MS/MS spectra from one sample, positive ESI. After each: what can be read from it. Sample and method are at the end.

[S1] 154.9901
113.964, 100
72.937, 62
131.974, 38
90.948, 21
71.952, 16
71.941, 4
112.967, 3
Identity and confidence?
Likely inorganic or metal-containing ion. Estimated probability 0.80. It comes off at 5.8 min.

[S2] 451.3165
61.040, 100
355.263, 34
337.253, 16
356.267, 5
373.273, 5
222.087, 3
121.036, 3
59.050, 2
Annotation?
Ion C25H43N2O5+, likely [M+H]+ of C25H42N2O5; structure open. This scan alone may not settle the call. Estimated probability 0.76. It comes off at 5.8 min.
Fragment ions: 337.253 C24H33O+; 355.263 C24H35O2+ loss of CH8N2O3; 373.273 C24H37O3+ loss of CH6N2O2
Structure candidates for C25H42N2O5 [M+H]+, most likely first: CC(CCC(=O)O)C1CCC2C3C(O)CC4CC(NC(N)=O)CCC4(C)C3CC(O)C12C (in silico): 0.12; something else: 0.88

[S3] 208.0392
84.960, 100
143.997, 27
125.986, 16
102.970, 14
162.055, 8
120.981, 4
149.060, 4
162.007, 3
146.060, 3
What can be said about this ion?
Likely inorganic or metal-containing ion. Estimated probability 0.80. It comes off at 5.6 min.

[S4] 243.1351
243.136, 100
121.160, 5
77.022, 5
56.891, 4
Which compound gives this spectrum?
The ion is C14H20NaO2+. Another ion of the same compound would help confirm this. It comes off at 6.1 min.

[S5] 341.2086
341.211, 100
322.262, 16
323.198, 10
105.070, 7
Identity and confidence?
Best ion formula, uncertain: C20H30NaO3+. Estimated probability 0.77. It comes off at 5.7 min.
Fragment ions: 105.070 C8H9+; 323.198 C20H28NaO2+ loss of H2O; 341.211 C20H30NaO3+ (precursor)

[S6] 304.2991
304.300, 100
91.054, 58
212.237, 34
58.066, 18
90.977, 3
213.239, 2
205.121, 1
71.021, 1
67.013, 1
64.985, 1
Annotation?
[M]+ of C21H38N; probably Benzododecinium, CCCCCCCCCCCC[N+](C)(C)Cc1ccccc1 or a near isomer. Estimated probability 0.82. It comes off at 6.2 min.
Fragment ions: 58.066 C3H8N+; 91.054 C7H7+; 212.237 C14H30N+ loss of C7H8; 304.300 C21H38N+ (precursor)
Structure candidates for C21H38N [M]+, most likely first: Benzododecinium, CCCCCCCCCCCC[N+](C)(C)Cc1ccccc1: 0.82; something else: 0.18

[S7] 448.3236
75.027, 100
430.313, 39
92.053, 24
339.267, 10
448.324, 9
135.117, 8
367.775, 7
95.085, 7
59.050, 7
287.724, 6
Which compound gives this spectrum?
Best ion formula, uncertain: C27H46NO2S+. Estimated probability 0.58. It comes off at 5.9 min.
Fragment ions: 59.050 C3H7O+; 75.027 C3H7S+; 92.053 C3H10NS+; 95.085 C7H11+; 135.117 C10H15+; 339.267 C24H35O+; 430.313 C27H44NOS+ loss of H2O; 448.324 C27H46NO2S+ (precursor)
Structure candidates for C27H47NO3S [M+H-H2O]+, most likely first: CSCCNC(=O)CCC(C)C1CCC2C3C(O)CC4CC(O)CCC4(C)C3CCC12C: 0.41; CSCCNC(=O)CCC(C)C1CCC2C3CCC4CC(O)CCC4(C)C3CC(O)C12C: 0.05; something else: 0.54

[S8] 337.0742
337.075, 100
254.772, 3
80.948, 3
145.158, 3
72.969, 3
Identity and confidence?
Likely siloxane background ion. This scan alone may not settle the call. Estimated probability 0.93. It comes off at 5.9 min.

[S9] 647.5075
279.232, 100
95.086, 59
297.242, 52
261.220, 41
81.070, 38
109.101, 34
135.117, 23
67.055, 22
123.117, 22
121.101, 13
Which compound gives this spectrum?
Candidate ion formulas, none certain: C36H71O9+ 0.82. The first would be C36H70O9 as [M+H]+. If C36H71O9+: fragment formulas: 297.242 C18H33O3+, 279.232 C18H31O2+, 261.220 C18H29O+, 135.117 C10H15+, 123.117 C9H15+, 121.101 C9H13+, 109.101 C8H13+, 95.086 C7H11+, 81.070 C6H9+, 67.055 C5H7+. It comes off at 5.7 min.

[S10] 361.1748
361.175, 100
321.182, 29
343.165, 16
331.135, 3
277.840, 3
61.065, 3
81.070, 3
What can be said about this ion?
Tentatively O=[N+]([O-])c1ccc2c(c1)C(N1CCOCC1)C(=CC1(O)CCCCC1)O2 (C19H24N2O5, [M+H]+). Estimated probability 0.54. It comes off at 5.9 min.
Fragment ions: 61.065 C3H9O+; 81.070 C6H9+; 343.165 C19H23N2O4+ loss of H2O; 361.175 C19H25N2O5+ (precursor)
Structure candidates for C19H24N2O5 [M+H]+, most likely first: O=[N+]([O-])c1ccc2c(c1)C(N1CCOCC1)C(=CC1(O)CCCCC1)O2: 0.54; something else: 0.46

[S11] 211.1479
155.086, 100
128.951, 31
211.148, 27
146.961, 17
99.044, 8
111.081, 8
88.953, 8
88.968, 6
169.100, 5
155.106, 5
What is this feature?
The ion is C16H19+. This scan alone may not settle the call. Estimated probability 0.96. It comes off at 5.9 min.
Fragment ions: 155.086 C12H11+ loss of C4H8; 211.148 C16H19+ (precursor)

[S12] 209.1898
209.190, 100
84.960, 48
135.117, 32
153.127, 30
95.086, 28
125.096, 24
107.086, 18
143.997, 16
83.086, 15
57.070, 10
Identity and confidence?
The ion is C14H25O+. Estimated probability 1.00. It comes off at 5.5 min.
Fragment ions: 57.070 C4H9+; 83.086 C6H11+; 95.086 C7H11+; 107.086 C8H11+; 125.096 C8H13O+ loss of C6H12; 135.117 C10H15+ loss of C4H10O; 153.127 C10H17O+ loss of C4H8; 209.190 C14H25O+ (precursor)
Structure candidates for C14H26O2 [M+H-H2O]+, most likely first: 2,4,7,9-Tetramethyl-5-decyne-4,7-diol, CC(C)CC(C)(O)C#CC(C)(O)CC(C)C: 0.30; something else: 0.70

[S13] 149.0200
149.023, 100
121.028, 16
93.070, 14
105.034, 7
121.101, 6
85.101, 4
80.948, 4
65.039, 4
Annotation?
By mass alone: 65.039 C5H5+. It comes off at 6.0 min.

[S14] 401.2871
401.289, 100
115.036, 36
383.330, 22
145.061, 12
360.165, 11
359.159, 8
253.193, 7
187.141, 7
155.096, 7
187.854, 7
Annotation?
Best ion formula, uncertain: C20H42NaO6+. This scan alone may not settle the call. It comes off at 6.0 min.

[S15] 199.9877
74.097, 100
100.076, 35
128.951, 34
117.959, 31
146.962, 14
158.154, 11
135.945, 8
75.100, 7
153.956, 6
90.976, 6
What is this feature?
Likely inorganic or metal-containing ion. Estimated probability 0.80. It comes off at 5.5 min.

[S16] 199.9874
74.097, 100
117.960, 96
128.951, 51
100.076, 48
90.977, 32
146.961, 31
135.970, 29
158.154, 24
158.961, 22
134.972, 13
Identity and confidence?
Likely inorganic or metal-containing ion. Estimated probability 0.80. It comes off at 6.2 min.

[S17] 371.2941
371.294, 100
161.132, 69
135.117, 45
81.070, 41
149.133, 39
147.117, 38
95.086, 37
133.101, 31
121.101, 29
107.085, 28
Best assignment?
[M+H-2H2O]+ of C25H42O4; probably Methyl Deoxycholate, COC(=O)CCC(C)C1CCC2C3CCC4CC(O)CCC4(C)C3CC(O)C12C or a near isomer. Class: Steroids and steroid derivatives. Estimated probability 0.84. It comes off at 6.0 min.
Fragment ions: 81.070 C6H9+; 95.086 C7H11+; 107.085 C8H11+; 121.101 C9H13+; 133.101 C10H13+; 135.117 C10H15+; 147.117 C11H15+; 149.133 C11H17+; 161.132 C12H17+; 371.294 C25H39O2+ (precursor)
Structure candidates, most likely first: Methyl Deoxycholate, COC(=O)CCC(C)C1CCC2C3CCC4CC(O)CCC4(C)C3CC(O)C12C as [M+H-2H2O]+: 0.27; COC(=O)CCC(C)C1CCC2C3C(O)CC4CC(O)CCC4(C)C3CCC12C as [M+H-2H2O]+: 0.06; COC(=O)CCC(C)C1CCC2C3CCC4C=CCCC4(C)C3CC(O)C12C as [M+H-H2O]+: 0.05; COC(=O)CCC(C)C1CCC2C3CCC4CC(O)CCC4(C)C3C(O)CC12C as [M+H-2H2O]+: 0.05; CC(CCC(=O)O)C1(C)CCC2C3C(O)CC4CC(O)CCC4(C)C3CCC21C as [M+H-2H2O]+: 0.03; something else: 0.54

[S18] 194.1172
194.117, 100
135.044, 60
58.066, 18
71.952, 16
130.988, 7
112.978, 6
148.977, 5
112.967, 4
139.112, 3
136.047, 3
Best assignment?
Ion C11H16NO2+, likely [M]+ of C11H16NO2; structure open. Estimated probability 0.80. It comes off at 6.1 min.
Fragment ions: 58.066 C3H8N+; 135.044 C8H7O2+ loss of C3H9N; 139.112 C9H15O+ loss of C2HNO; 194.117 C11H16NO2+ (precursor)
Structure candidates for C11H16NO2 [M]+, most likely first: (4-carboxyphenyl)methyl-trimethylazanium, C[N+](C)(C)Cc1ccc(C(=O)O)cc1: 0.48; (3-carboxyphenyl)methyl-trimethylazanium, C[N+](C)(C)Cc1cccc(C(=O)O)c1: 0.03; something else: 0.49

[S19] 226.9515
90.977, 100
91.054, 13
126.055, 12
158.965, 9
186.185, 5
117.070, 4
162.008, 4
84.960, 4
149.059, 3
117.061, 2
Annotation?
Reads as salt cluster ion (C3H3O6Na4+). This scan alone may not settle the call. Estimated probability 0.95. It comes off at 5.6 min.

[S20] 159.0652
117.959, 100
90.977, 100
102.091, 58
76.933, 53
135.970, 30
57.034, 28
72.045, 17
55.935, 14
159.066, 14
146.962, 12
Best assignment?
Best ion formula, uncertain: C7H11O4+. It comes off at 5.6 min.

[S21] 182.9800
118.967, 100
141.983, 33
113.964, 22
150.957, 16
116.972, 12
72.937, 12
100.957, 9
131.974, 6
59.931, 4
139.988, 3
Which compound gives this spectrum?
Likely inorganic or metal-containing ion. Estimated probability 0.80. It comes off at 6.1 min.

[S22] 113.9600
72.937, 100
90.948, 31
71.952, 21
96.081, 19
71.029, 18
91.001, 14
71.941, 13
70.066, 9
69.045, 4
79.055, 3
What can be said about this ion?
Unassigned. It comes off at 6.2 min.

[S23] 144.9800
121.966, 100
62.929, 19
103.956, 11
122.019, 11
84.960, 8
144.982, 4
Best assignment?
Likely inorganic or metal-containing ion. Estimated probability 0.80. It comes off at 5.8 min.

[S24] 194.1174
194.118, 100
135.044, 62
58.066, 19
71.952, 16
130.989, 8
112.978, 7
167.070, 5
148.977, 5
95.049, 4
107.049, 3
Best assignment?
Ion C11H16NO2+, likely [M]+ of C11H16NO2; structure open. Estimated probability 0.80. It comes off at 5.6 min.
Fragment ions: 58.066 C3H8N+; 95.049 C6H7O+ loss of C5H9NO; 107.049 C7H7O+ loss of C4H9NO; 135.044 C8H7O2+ loss of C3H9N; 194.118 C11H16NO2+ (precursor)
Structure candidates for C11H16NO2 [M]+, most likely first: (4-carboxyphenyl)methyl-trimethylazanium, C[N+](C)(C)Cc1ccc(C(=O)O)cc1: 0.48; (3-carboxyphenyl)methyl-trimethylazanium, C[N+](C)(C)Cc1cccc(C(=O)O)c1: 0.03; something else: 0.49

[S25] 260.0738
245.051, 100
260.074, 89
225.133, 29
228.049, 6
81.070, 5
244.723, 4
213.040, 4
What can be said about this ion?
Best ion formula, uncertain: C14H14NO2S+. Estimated probability 0.53. It comes off at 5.7 min.
Fragment ions: 81.070 C6H9+; 228.049 C13H10NOS+ loss of CH4O; 245.051 C13H11NO2S+•; 260.074 C14H14NO2S+ (precursor)

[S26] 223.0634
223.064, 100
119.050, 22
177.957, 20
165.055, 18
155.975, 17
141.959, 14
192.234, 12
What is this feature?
Likely inorganic or metal-containing ion. This scan alone may not settle the call. Estimated probability 0.78. It comes off at 5.9 min.

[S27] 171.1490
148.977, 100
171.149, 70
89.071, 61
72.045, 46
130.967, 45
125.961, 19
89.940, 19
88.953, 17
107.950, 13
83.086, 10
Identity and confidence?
Best ion formula, uncertain: C9H19N2O+. Some main peaks are unassigned, so the spectrum may be mixed. It comes off at 5.8 min.

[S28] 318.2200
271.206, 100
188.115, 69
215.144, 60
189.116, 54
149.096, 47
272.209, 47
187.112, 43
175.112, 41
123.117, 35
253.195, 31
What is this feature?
By mass alone: 123.117 C9H15+. It comes off at 6.1 min.

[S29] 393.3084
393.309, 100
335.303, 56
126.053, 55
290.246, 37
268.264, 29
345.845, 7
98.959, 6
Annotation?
[M+Na]+ of C21H42N2O3; probably Myristamidopropyl betaine, CCCCCCCCCCCCCC(=O)NCCC[N+](C)(C)CC(=O)[O-] or a near isomer. Class: Carboxylic acids and derivatives. Estimated probability 0.74. It comes off at 5.5 min.
Fragment ions: 126.053 C4H9NNaO2+; 268.264 C17H34NO+; 290.246 C17H33NNaO+; 335.303 C19H40N2NaO+ loss of C2H2O2; 393.309 C21H42N2NaO3+ (precursor)
Structure candidates for C21H42N2O3 [M+Na]+, most likely first: Myristamidopropyl betaine, CCCCCCCCCCCCCC(=O)NCCC[N+](C)(C)CC(=O)[O-]: 0.74; something else: 0.26

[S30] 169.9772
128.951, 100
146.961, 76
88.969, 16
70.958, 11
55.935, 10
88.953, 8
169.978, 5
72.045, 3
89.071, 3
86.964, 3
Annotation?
Likely inorganic or metal-containing ion. Estimated probability 0.80. It comes off at 5.6 min.

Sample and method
Organism: Rattus norvegicus
MS platform: Q Exactive
Preparation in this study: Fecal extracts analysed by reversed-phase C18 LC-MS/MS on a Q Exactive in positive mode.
Material: feces
Treatment: control diet
Data set: ONR Primary - Rat - fecal
